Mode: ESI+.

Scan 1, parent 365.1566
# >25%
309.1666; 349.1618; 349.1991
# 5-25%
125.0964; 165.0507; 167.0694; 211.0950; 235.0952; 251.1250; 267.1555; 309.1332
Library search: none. Ranked ion formulas (unconfirmed): C17H26NaO7+ (score 0.18, explains 55%). By mass alone: 125.0964 C8H13O+. tR 2.6 min.

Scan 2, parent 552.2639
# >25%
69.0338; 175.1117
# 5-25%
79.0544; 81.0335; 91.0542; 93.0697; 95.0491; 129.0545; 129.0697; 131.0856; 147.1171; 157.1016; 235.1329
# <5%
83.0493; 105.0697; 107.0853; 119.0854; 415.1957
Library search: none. Ranked ion formulas (unconfirmed): C24H42NO13+ (score 0.84, explains 97%). The first would be C24H38O13 as [M+NH4]+. Assuming C24H42NO13+: fragments: 415.1957 C20H31O9+, 235.1329 C14H19O3+, 175.1117 C12H15O+, 157.1016 C12H13+, 147.1171 C11H15+, 131.0856 C10H11+, 129.0697 C10H9+, 129.0545 C6H9O3+, 119.0854 C9H11+, 107.0853 C8H11+, 105.0697 C8H9+, 95.0491 C6H7O+, 93.0697 C7H9+, 91.0542 C7H7+, 83.0493 C5H7O+, 81.0335 C5H5O+, 79.0544 C6H7+, 69.0338 C4H5O+. tR 3.4 min.

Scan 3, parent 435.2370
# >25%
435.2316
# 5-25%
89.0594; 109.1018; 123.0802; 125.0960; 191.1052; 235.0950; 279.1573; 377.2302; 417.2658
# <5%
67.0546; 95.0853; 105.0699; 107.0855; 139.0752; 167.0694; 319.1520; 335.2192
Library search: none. No formula scored well. By mass alone: 139.0752 C8H11O2+, 125.0960 C8H13O+, 123.0802 C8H11O+, 107.0855 C8H11+, 105.0699 C8H9+, 95.0853 C7H11+, 89.0594 C4H9O2+, 67.0546 C5H7+. tR 3.6 min.

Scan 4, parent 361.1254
# >25%
361.1251 [C17H22NaO7+ precursor]
# 5-25%
93.0701 [C7H9+]; 95.0855 [C7H11+]; 99.0439 [C5H7O2+]; 107.0853 [C8H11+]; 109.1011 [C8H13+]; 125.0961 [C8H13O+]; 159.1166 [C12H15+]; 233.0787 [C11H14NaO4+]
# <5%
81.0700 [C6H9+]; 85.0649 [C5H9O+]; 109.0643 [C7H9O+]; 119.0852 [C9H11+]; 123.0802 [C8H11O+]; 127.1118 [C8H15O+]; 135.0801 [C9H11O+]; 145.1012 [C11H13+]; 147.1161 [C11H15+]
Likely formula C17H22O7 ([M+Na]+, ion C17H22NaO7+). Another ion of the same compound would help confirm this. Estimated probability 0.80. tR 3.6 min.

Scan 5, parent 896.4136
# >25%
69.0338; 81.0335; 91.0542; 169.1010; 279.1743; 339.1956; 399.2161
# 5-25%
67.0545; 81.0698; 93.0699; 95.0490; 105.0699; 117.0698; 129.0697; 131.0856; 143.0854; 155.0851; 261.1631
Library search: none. No formula scored well. By mass alone: 169.1010 C13H13+, 155.0851 C12H11+, 143.0854 C11H11+, 131.0856 C10H11+, 129.0697 C10H9+, 117.0698 C9H9+, 105.0699 C8H9+, 95.0490 C6H7O+, 93.0699 C7H9+, 91.0542 C7H7+, 81.0698 C6H9+, 81.0335 C5H5O+, 69.0338 C4H5O+, 67.0545 C5H7+. tR 4.0 min.

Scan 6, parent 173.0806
# >25%
57.0703 [C4H9+]; 71.0130 [C3H3O2+]; 89.0234 [C3H5O3+ (loss of C5H8O)]; 131.0855
# 5-25%
56.9653; 59.0495 [C3H7O+]; 67.0545 [C5H7+]; 99.0077 [C4H3O3+ (loss of C4H10O)]; 109.1011; 117.0698; 145.1009; 158.1091; 173.0795 [C8H13O4+ precursor]
# <5%
105.0701; 119.0856; 122.0194; 129.0705; 146.9965
Likely formula C8H12O4 ([M+H]+, ion C8H13O4+). Estimated probability 0.85. tR 4.4 min.

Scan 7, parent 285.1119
# >25%
105.0334 [C7H5O+]; 149.0597 [C9H9O2+]; 163.0751 [C10H11O2+]; 240.2322
# 5-25%
69.0704 [C5H9+]; 81.0698 [C6H9+]; 83.0855 [C6H11+]; 91.0494; 91.0544 [C7H7+]; 93.0699 [C7H9+]; 95.0855 [C7H11+]; 97.0646 [C6H9O+]; 97.1010; 107.0855 [C8H11+]; 109.1011; 121.1009 [C9H13+]; 133.1021 [C10H13+]; 247.0163
Likely formula C17H16O4 ([M+H]+, ion C17H17O4+). Estimated probability 0.86. tR 4.6 min.

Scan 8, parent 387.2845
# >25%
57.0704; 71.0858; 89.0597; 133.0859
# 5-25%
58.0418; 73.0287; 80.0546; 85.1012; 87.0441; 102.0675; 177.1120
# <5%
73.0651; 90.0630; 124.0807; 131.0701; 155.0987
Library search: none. No formula scored well. By mass alone: 133.0859 C6H13O3+, 89.0597 C4H9O2+, 87.0441 C4H7O2+, 85.1012 C6H13+, 73.0287 C3H5O2+, 71.0858 C5H11+, 57.0704 C4H9+. tR 5.9 min.

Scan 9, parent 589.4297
# >25%
163.0754 [C10H11O2+]; 589.4312 [C30H62NaO9+ precursor]
# 5-25%
105.0335 [C7H5O+]
# <5%
57.0704 [C4H9+]; 66.0065; 71.0863 [C5H11+]; 71.9445; 75.0706; 85.1012 [C6H13+]; 87.0441 [C4H7O2+]; 89.0598 [C4H9O2+]; 185.1365; 187.8995; 300.7143; 409.3452; 531.3889
Likely formula C30H62O9 ([M+Na]+, ion C30H62NaO9+). Another ion of the same compound would help confirm this. Estimated probability 0.74. tR 6.0 min.

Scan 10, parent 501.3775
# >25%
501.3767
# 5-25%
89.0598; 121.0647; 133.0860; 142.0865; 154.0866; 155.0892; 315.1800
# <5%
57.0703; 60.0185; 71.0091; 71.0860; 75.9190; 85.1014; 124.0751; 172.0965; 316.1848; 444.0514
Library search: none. No formula scored well. By mass alone: 172.0965 C8H14NO3+, 154.0866 C8H12NO2+, 142.0865 C7H12NO2+, 133.0860 C6H13O3+, 121.0647 C8H9O+, 89.0598 C4H9O2+, 85.1014 C6H13+, 57.0703 C4H9+. tR 6.3 min.

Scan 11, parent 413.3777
# >25%
57.0703 [C4H9+]; 69.0703 [C5H9+]; 71.0858 [C5H11+]; 81.0700 [C6H9+]; 85.1012 [C6H13+]; 95.0854 [C7H11+]; 97.0648 [C6H9O+]; 97.1011 [C7H13+]; 107.0855 [C8H11+]; 109.0648 [C7H9O+]; 131.0854 [C10H11+]; 133.1012 [C10H13+]; 145.1012 [C11H13+]; 147.1165 [C11H15+]; 159.1165 [C12H15+]; 161.1329 [C12H17+]; 173.1325 [C13H17+]; 395.3697
Composition C29H49O+; not identified further. Estimated probability 0.99. tR 6.5 min.
Ranked candidates for C29H52O3 [M+H-2H2O]+: CCC(CCC(C)C1CCC2C3CC(O)C4(O)CC(O)CCC4(C)C3CCC12C)C(C)C, p=0.06; CCC(CCC(C)C1CCC2C3C(O)CC4(O)CC(O)CCC4(C)C3CCC12C)C(C)C, p=0.04; other, p=0.90

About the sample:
Species: Homo sapiens
Mass spectrometer: Q Exactive
Study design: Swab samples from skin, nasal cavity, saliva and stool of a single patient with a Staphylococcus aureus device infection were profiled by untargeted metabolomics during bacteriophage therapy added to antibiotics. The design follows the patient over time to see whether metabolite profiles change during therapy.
This injection: material: nasal cavity swab; extract: ethanol-water (1:1); clinical group: Staphylococcus aureus device infection; method: C18 reverse phase, positive ESI, Q Exactive; time: day 6; treatment: bacteriophage therapy with antibiotics
Title: Bacteriophage
Repository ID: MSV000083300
